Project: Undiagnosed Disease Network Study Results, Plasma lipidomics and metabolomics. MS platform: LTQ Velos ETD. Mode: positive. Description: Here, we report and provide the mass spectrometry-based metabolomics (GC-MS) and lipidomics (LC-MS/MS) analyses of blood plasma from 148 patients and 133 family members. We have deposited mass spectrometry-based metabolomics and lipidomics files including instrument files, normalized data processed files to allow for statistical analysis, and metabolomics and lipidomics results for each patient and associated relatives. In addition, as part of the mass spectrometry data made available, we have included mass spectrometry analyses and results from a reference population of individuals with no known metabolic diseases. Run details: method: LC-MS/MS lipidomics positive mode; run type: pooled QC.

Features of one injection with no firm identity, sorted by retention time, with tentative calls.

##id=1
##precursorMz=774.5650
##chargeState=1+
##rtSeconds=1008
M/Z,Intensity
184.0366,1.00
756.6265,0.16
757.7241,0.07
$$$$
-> Ion formula probably C42H81NO9P+. Class: Glycerophospholipids. Estimated probability 0.71.

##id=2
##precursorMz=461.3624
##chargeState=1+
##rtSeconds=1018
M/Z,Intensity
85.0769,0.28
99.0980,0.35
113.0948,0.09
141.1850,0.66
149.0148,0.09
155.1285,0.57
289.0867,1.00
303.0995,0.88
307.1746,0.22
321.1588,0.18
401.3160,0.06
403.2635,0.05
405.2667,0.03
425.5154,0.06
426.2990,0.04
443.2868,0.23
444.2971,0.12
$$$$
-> Ion formula probably C29H49O4+. A better scan would help confirm this. Some main peaks are unassigned, so the spectrum may be mixed.

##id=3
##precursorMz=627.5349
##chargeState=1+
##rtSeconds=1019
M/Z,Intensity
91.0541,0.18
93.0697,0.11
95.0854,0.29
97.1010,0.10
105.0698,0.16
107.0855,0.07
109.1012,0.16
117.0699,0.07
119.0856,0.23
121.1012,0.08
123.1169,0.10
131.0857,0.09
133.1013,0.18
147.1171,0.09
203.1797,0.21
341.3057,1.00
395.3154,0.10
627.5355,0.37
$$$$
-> Peaks explained: 341.3057 C21H41O3+, 203.1797 C15H23+, 119.0856 C9H11+, 95.0854 C7H11+. Ion formula probably C41H71O4+.

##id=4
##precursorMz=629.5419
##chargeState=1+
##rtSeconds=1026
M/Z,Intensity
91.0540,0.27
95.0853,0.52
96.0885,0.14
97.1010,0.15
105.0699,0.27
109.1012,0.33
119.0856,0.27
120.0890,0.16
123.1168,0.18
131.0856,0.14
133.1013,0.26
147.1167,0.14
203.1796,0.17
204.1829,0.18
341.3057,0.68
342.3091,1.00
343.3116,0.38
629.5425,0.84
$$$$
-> Ion formula probably C41H71O4+. The selected precursor is its M+2 isotope peak. Estimated probability 0.87.

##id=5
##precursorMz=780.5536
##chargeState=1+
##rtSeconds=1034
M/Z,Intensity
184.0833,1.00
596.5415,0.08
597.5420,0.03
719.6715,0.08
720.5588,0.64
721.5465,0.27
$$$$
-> Ion formula probably C44H79NO8P+. A better scan would help confirm this.

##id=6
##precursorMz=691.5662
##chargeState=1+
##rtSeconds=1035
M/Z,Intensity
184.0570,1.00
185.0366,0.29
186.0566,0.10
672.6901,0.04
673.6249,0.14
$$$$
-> Reads as inorganic or metal-containing ion. A better scan would help confirm this. Estimated probability 0.78.

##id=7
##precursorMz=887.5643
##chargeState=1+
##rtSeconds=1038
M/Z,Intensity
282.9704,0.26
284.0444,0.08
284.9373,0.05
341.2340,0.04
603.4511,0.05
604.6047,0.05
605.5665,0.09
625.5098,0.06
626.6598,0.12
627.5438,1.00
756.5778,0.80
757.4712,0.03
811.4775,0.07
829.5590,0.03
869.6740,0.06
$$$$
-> Ion formula probably C47H84O13P+.

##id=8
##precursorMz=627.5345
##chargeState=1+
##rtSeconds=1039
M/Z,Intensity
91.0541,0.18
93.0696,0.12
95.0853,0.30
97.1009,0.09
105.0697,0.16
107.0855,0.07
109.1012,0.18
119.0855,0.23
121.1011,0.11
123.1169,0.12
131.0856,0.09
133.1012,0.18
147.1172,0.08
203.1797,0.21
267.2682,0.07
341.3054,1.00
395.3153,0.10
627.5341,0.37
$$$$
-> Ion formula probably C41H71O4+.

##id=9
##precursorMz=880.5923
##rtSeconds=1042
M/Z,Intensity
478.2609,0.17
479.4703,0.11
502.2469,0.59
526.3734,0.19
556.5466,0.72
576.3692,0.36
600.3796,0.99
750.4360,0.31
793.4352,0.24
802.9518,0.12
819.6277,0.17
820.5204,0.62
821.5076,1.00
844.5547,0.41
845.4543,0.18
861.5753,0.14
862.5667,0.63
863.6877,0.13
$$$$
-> Ion formula probably C45H87NO13P+. A better scan would help confirm this.

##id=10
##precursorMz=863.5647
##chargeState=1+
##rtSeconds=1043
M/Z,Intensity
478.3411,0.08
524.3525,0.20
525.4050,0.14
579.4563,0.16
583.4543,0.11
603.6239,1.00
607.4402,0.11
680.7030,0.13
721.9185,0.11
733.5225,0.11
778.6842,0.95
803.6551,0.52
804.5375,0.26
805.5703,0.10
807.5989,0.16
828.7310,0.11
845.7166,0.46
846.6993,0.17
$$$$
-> Ion formula probably C45H84O13P+. A better scan would help confirm this. Some main peaks are unassigned, so the spectrum may be mixed.

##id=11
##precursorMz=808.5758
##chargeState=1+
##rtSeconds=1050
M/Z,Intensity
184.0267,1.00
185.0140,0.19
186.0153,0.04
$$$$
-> Ion formula probably C46H81NO8P+. The selected precursor is its M+2 isotope peak.

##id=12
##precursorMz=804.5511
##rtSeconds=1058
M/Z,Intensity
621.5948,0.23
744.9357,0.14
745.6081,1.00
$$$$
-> Ion formula C44H80NNaO8P+; adduct and structure open. A better scan would help confirm this. Some main peaks are unassigned, so the spectrum may be mixed.

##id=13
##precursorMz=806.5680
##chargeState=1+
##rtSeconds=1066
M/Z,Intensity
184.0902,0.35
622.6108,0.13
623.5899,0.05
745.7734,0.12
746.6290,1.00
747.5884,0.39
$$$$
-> Ion formula probably C46H81NO8P+. A better scan would help confirm this. Some main peaks are unassigned, so the spectrum may be mixed.

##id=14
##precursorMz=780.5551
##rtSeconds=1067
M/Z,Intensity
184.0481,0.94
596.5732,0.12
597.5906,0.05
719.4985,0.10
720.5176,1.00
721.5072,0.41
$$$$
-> Ion formula probably C44H79NO8P+.

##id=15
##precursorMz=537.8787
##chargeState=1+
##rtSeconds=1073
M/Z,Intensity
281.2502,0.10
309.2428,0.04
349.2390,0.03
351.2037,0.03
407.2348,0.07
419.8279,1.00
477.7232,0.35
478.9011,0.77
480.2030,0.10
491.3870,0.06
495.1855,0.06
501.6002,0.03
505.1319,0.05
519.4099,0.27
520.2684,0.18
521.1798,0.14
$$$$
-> Reads as inorganic or metal-containing ion. A better scan would help confirm this. Estimated probability 0.78.

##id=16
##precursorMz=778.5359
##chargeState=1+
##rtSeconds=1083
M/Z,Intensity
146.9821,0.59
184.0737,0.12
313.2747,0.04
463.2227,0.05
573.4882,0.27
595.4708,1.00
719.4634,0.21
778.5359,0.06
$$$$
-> Ion formula probably C42H78NNaO8P+. Class: Glycerophospholipids. Estimated probability 0.51.

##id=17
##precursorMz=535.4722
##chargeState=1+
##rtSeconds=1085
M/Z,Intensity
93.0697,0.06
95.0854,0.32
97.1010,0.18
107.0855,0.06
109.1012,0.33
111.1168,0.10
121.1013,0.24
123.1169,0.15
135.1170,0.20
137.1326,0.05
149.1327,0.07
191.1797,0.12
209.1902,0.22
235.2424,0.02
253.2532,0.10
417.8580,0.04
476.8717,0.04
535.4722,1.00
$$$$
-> Fragment formulas: 109.1012 C8H13+, 95.0854 C7H11+. Ion formula probably C34H63O4+.

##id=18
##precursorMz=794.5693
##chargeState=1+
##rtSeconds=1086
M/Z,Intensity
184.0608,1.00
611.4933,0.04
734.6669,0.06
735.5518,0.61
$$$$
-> Ion formula probably C45H81NO8P+.

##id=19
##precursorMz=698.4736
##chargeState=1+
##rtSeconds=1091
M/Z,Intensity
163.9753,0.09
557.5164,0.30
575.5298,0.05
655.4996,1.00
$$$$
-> Ion formula C36H70NNaO8P+; adduct and structure open. A better scan would help confirm this.

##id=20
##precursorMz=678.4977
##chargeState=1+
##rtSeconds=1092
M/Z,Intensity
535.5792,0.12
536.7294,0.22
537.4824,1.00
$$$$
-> Ion formula probably C36H71NO8P+. The selected precursor is its M+2 isotope peak. Estimated probability 0.64.

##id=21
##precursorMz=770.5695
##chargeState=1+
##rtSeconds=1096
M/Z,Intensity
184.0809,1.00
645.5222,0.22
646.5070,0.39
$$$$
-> Ion formula probably C43H81NO8P+.

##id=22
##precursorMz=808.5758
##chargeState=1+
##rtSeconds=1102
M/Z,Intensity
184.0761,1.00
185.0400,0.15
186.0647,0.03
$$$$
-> A weak lead: PC 38:6, C46H80NO8P, [M+H]+. The selected precursor is its M+2 isotope peak. Estimated probability 0.65.

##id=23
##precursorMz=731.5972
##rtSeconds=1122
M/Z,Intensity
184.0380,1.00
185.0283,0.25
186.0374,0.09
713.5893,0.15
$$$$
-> Ion formula probably C41H82N2O6P+. The selected precursor is its M+2 isotope peak.

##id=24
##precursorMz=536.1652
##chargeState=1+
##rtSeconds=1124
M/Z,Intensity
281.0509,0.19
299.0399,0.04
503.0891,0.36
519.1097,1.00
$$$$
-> Reads as siloxane background ion. A better scan would help confirm this. Estimated probability 0.93.

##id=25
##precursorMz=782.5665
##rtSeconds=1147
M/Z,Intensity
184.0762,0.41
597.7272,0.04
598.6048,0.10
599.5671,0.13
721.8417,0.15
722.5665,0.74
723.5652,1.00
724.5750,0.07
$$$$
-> Ion formula probably C44H81NO8P+.
